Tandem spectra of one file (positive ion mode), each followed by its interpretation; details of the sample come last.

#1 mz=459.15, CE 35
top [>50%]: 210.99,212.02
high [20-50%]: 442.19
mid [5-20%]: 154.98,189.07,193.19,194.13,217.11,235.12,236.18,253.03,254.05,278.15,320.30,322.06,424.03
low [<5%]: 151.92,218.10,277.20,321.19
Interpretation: Best ion formula, uncertain: C20H27O12+. The call may need more than this one scan. Retention time: 56.7 min.

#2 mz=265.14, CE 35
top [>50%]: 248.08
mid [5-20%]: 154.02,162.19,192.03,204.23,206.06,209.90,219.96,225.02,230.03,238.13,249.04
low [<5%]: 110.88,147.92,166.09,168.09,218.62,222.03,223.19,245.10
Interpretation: Best ion formula, uncertain: C15H21O4+. The call may need more than this one scan. Retention time: 56.8 min.

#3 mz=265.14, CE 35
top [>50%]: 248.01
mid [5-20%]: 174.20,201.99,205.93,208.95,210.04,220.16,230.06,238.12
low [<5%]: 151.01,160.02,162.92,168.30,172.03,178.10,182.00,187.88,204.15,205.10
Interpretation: Best ion formula, uncertain: C15H21O4+. The call may need more than this one scan. Retention time: 56.9 min.

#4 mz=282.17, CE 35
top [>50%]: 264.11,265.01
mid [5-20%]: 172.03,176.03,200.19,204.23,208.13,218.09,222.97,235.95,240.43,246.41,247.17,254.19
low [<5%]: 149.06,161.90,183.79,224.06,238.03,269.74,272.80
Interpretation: Best ion formula, uncertain: C15H24NO4+. The call may need more than this one scan. Retention time: 57.0 min.

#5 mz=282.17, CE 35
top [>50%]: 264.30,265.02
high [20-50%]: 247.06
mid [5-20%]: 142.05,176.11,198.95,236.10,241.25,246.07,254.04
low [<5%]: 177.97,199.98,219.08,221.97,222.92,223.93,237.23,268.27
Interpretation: Best ion formula, uncertain: C15H24NO4+. The call may need more than this one scan. Retention time: 57.1 min.

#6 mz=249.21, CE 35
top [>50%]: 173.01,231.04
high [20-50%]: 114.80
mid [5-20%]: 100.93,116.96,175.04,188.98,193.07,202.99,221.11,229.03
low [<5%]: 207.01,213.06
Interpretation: Best ion formula, uncertain: C13H29O4+. The call may need more than this one scan. Retention time: 57.1 min.

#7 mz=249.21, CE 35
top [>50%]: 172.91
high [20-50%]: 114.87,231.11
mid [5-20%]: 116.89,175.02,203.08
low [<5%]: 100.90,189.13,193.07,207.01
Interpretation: Best ion formula, uncertain: C13H29O4+. The call may need more than this one scan. Retention time: 57.2 min.

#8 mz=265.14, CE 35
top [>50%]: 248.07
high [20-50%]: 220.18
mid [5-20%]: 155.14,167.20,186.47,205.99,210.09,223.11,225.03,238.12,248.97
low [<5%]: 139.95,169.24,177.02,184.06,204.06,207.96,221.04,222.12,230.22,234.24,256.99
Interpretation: Best ion formula, uncertain: C15H21O4+. The call may need more than this one scan. Retention time: 57.2 min.

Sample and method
Listed for the study as a whole: Daucus carota, Capsicum annuum, Malus pumila, Brassica oleracea var. italica
Mass spectrometer: LTQ-FT (Thermo Fisher Scientific)
Run details: isolate: KDRI2022_SE62_KP015; organism: Fragaria x ananassa; tissue: fruit
Dataset: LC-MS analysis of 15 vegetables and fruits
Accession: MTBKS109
